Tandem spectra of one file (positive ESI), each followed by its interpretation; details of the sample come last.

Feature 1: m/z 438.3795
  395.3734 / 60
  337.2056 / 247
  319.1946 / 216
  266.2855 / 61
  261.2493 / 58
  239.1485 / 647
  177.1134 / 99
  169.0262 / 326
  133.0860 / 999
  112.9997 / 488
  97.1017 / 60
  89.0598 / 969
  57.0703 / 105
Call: Tentatively CCCCCCCC(CCCCC)OCCOCCOCCOCCOCCO or a related isomer (C23H48O6, [M+NH4]+). Likely class: Organooxygen compounds. Confidence 0.51. It comes off at 441 s.
Fragment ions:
  239.1485 = C10H23O6+
  97.1017 = C7H13+
  57.0703 = C4H9+
Candidates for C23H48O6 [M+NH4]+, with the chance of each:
  2-[2-[2-[2-(2-tridecoxyethoxy)ethoxy]ethoxy]ethoxy]ethanol, CCCCCCCCCCCCCOCCOCCOCCOCCOCCO: 18%
  CCCCCCCCCCCC(C)OCCOCCOCCOCCOCCO (in silico): 11%
  CCCCCCCC(CCCCC)OCCOCCOCCOCCOCCO: 3%
  something else: 68%

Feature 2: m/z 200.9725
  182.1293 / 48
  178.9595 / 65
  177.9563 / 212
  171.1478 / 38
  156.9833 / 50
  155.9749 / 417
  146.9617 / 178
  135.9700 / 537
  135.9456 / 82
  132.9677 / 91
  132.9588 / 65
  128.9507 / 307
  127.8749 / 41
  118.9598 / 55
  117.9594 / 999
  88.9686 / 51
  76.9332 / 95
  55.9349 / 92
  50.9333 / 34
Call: Reads as inorganic or metal-containing ion. Confidence 0.80. It comes off at 443 s.

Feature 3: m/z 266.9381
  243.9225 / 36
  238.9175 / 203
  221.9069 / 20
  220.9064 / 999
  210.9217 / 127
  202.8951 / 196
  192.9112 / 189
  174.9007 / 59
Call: Reads as inorganic or metal-containing ion. Confidence 0.80. It comes off at 445 s.

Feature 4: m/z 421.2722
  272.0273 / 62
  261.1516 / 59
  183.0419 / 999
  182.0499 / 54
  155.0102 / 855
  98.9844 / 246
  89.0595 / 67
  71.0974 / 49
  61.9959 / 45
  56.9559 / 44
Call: Best ion formula, uncertain: C21H42O6P+. Confidence 0.58. It comes off at 446 s.
Fragment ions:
  183.0419 = C5H12O5P+
  155.0102 = C3H8O5P+
  98.9844 = H4O4P+

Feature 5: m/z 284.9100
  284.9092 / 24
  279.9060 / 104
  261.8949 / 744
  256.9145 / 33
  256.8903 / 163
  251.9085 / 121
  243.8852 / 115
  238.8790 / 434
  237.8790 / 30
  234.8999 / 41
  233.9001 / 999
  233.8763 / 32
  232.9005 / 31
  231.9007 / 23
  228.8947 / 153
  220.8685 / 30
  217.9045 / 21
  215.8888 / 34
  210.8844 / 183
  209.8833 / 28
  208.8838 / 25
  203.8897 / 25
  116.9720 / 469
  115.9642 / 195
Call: Reads as inorganic or metal-containing ion. Confidence 0.80. It comes off at 447 s.

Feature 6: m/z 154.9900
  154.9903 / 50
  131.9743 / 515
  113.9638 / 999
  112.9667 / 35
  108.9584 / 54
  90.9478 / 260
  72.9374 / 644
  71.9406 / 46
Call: Reads as inorganic or metal-containing ion. Confidence 0.80. It comes off at 451 s.

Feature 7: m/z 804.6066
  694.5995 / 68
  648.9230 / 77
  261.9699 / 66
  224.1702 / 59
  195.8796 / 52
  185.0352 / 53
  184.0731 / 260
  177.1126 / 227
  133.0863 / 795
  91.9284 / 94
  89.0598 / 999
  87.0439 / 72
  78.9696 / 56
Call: Low-mass fragments fit 133.0863 C6H13O3+, 89.0598 C4H9O2+, 87.0439 C4H7O2+. It comes off at 453 s.

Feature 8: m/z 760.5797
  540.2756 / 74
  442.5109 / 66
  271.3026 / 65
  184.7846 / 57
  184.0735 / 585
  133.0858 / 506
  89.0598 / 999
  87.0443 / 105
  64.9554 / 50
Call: Low-mass fragments fit 89.0598 C4H9O2+, 87.0443 C4H7O2+. It comes off at 453 s.

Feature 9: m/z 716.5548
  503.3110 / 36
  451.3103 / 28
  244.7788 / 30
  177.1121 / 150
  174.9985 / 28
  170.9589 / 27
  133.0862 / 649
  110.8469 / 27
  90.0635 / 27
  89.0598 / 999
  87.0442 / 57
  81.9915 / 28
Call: Likely formula C36H74O12 ([M+NH4]+, ion C36H78NO12+). Likely class: Organooxygen compounds. Confidence 0.76. It comes off at 456 s.
Fragment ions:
  177.1121 = C8H17O4+
  133.0862 = C6H13O3+
  89.0598 = C4H9O2+
  87.0442 = C4H7O2+
Candidates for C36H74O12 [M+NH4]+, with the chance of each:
  CCCCCCCCCCCCCCOCCOCCOCCOCCOCCOCCOCCOCCOCCOCCOCCO: 46%
  something else: 54%

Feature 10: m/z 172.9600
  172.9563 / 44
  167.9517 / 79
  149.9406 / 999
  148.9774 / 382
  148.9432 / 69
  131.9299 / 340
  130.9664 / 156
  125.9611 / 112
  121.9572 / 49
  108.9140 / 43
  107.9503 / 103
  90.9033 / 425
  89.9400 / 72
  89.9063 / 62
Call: Reads as inorganic or metal-containing ion. Confidence 0.80. It comes off at 456 s.

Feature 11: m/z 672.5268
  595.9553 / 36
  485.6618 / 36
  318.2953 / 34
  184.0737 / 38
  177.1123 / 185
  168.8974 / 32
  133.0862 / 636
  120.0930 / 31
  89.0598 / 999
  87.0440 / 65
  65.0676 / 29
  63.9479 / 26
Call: Likely formula C34H70O11 ([M+NH4]+, ion C34H74NO11+). Likely class: Organooxygen compounds. Confidence 0.89. It comes off at 457 s.
Fragment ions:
  177.1123 = C8H17O4+
  133.0862 = C6H13O3+
  89.0598 = C4H9O2+
  87.0440 = C4H7O2+
Candidates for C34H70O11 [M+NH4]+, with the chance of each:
  CCCCCCCCCCCCCCOCCOCCOCCOCCOCCOCCOCCOCCOCCOCCO: 28%
  CCCCCCCCCCCCC(C)OCCOCCOCCOCCOCCOCCOCCOCCOCCOCCO (in silico): 5%
  something else: 67%

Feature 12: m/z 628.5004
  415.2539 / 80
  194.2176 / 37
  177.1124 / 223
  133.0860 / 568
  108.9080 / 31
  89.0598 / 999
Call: Tentatively CCCCCCCCCCCCCCOCCOCCOCCOCCOCCOCCOCCOCCOCCO or a related isomer (C32H66O10, [M+NH4]+). Likely class: Organooxygen compounds. Confidence 0.66. It comes off at 458 s.
Fragment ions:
  415.2539 = C18H39O10+
  177.1124 = C8H17O4+
  133.0860 = C6H13O3+
  89.0598 = C4H9O2+
Candidates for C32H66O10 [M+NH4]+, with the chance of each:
  CCCCCCCCCCCCCCOCCOCCOCCOCCOCCOCCOCCOCCOCCO: 66%
  something else: 34%

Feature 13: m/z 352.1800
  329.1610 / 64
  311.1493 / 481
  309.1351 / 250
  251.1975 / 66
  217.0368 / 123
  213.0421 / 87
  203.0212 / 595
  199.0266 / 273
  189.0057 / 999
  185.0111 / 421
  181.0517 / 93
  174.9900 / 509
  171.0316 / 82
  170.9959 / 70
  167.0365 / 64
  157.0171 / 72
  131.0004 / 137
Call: Reads as metal adduct ion. Confidence 0.76. It comes off at 459 s.

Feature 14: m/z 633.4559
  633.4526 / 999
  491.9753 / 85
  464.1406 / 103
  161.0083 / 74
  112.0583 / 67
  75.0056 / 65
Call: Composition C32H66NaO10+; not identified further. Another ion of the same compound would help confirm this. It comes off at 459 s.

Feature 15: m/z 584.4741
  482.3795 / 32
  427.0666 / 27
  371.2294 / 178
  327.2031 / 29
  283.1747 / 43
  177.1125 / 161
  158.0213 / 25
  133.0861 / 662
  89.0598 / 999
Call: Tentatively CCCCCCCCCCCCCCOCCOCCOCCOCCOCCOCCOCCOCCO or a related isomer (C30H62O9, [M+NH4]+). Likely class: Organooxygen compounds. Confidence 0.60. It comes off at 460 s.
Fragment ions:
  371.2294 = C16H35O9+
  283.1747 = C12H27O7+
  177.1125 = C8H17O4+
  133.0861 = C6H13O3+
  89.0598 = C4H9O2+
Candidates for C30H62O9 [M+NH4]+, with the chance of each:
  CCCCCCCCCCCCCCOCCOCCOCCOCCOCCOCCOCCOCCO: 60%
  something else: 40%

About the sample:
Sample origin: Mus musculus
Acquired on: Q Exactive
Study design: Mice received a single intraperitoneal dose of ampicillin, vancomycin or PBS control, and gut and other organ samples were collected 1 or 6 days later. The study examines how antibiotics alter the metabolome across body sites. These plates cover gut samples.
Extract: methanol-water (1:1)
Method: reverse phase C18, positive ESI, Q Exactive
Material: esophagus
Title: ABX 3D Mouse Plates 1-16
